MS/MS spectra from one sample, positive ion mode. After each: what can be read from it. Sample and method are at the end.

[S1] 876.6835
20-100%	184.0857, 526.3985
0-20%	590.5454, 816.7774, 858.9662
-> Ion formula probably C52H95NO7P+. This scan alone may not settle the call. RT 23.7 min.

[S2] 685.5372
20-100%	383.3166 [C23H43O4+], 685.5376 [precursor]
0-20%	95.0854 [C7H11+], 109.1012 [C8H13+], 123.1171 [C9H15+], 127.1120 [C8H15O+], 183.1748 [C12H23O+], 263.2373 [C18H31O+], 264.2703, 282.2802, 283.2830, 300.2893, 303.2295 [C18H32NaO2+], 405.2982 [C23H42NaO4+], 463.3792 [C29H51O4+], 485.3614 [C29H50NaO4+], 491.4107 [C31H55O4+ (C10H19NaO2 lost)], 513.3925 [C31H54NaO4+ (C10H20O2 lost)], 519.4420 [C33H59O4+ (C8H15NaO2 lost)], 541.4237 [C33H58NaO4+ (C8H16O2 lost)], 649.6313, 667.6427
-> Ion formula probably C41H74NaO6+. RT 23.8 min.

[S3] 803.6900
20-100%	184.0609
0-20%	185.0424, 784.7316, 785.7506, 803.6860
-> Ion formula probably C46H94N2O6P+. What was isolated is the M+2 isotope of that ion. RT 23.9 min.

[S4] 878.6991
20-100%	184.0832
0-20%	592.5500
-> Ion formula probably C52H97NO7P+. This scan alone may not settle the call. RT 23.9 min.

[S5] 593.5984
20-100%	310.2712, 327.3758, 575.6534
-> Composition C38H77N2O2+; not identified further. This scan alone may not settle the call. RT 23.9 min.

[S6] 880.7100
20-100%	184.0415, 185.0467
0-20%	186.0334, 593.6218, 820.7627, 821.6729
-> Ion formula probably C52H99NO7P+. This scan alone may not settle the call. RT 23.9 min.

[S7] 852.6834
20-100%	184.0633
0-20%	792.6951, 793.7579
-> Ion formula probably C50H95NO7P+. This scan alone may not settle the call. RT 24.0 min.

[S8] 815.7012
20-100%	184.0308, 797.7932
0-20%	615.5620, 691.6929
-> Tentatively the lipid SM 42:1;O2 (C47H95N2O6P, [M+H]+). RT 24.0 min.

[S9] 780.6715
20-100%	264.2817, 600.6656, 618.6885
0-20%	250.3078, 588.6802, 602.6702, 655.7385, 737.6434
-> Composition C47H90NO7+; not identified further. This scan alone may not settle the call. RT 24.0 min.

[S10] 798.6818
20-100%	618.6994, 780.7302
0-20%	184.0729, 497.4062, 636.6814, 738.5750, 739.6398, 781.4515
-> Composition C47H92NO8+; not identified further. This scan alone may not settle the call. RT 24.0 min.

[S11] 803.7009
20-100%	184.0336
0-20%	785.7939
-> Ion formula probably C46H96N2O6P+. This scan alone may not settle the call. Some main peaks are unassigned, so the spectrum may be mixed. RT 24.1 min.

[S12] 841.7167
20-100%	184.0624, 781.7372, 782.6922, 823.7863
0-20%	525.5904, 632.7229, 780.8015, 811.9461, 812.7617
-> Ion formula probably C49H98N2O6P+. This scan alone may not settle the call. RT 24.2 min.

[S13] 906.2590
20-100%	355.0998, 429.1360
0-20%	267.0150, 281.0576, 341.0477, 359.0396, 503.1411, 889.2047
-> Reads as siloxane background ion. This scan alone may not settle the call. RT 24.2 min.

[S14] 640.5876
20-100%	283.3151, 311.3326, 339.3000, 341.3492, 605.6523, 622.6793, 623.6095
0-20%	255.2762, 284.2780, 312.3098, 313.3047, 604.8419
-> Ion formula probably C39H78NO5+. Some main peaks are unassigned, so the spectrum may be mixed. RT 24.3 min.

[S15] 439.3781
20-100%	95.0854 [C7H11+], 109.1013 [C8H13+], 183.1748 [C12H23O+], 439.3793 [precursor]
0-20%	97.1011 [C7H13+], 123.1171 [C9H15+], 165.1642 [C12H21+], 184.1781
-> Ion formula probably C27H51O4+. Class: Glycerolipids. RT 24.3 min.

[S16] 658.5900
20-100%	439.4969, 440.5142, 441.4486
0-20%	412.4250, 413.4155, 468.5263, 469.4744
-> Ion formula probably C39H78NO6+. What was isolated is the M+2 isotope of that ion. RT 24.4 min.

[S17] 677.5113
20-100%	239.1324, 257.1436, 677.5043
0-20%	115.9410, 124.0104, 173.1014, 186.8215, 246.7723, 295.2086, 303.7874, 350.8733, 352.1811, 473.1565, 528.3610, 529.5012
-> Ion formula probably C39H74KO6+. Another ion of the same compound would help confirm this. RT 24.4 min.

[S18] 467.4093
20-100%	95.0854 [C7H11+], 109.1013 [C8H13+], 183.1748 [C12H23O+], 467.4102 [precursor]
0-20%	97.1011 [C7H13+], 111.1169 [C8H15+], 123.1171 [C9H15+], 137.1329 [C10H17+], 151.1483, 165.1642 [C12H21+], 193.1955 [C14H25+], 211.2062 [C14H27O+]
-> Ion formula probably C29H55O4+. RT 24.4 min.

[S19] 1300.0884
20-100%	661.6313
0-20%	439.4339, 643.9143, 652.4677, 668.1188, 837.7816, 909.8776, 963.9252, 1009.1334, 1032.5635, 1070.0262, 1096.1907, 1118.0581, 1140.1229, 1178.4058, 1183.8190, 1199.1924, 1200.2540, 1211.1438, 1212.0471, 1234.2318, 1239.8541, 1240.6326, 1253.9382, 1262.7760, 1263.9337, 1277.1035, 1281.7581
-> Ion formula probably C78H148NaO12+. Another ion of the same compound would help confirm this. Some main peaks are unassigned, so the spectrum may be mixed. RT 24.4 min.

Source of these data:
Species: Homo sapiens
MS platform: LTQ Velos ETD
Sample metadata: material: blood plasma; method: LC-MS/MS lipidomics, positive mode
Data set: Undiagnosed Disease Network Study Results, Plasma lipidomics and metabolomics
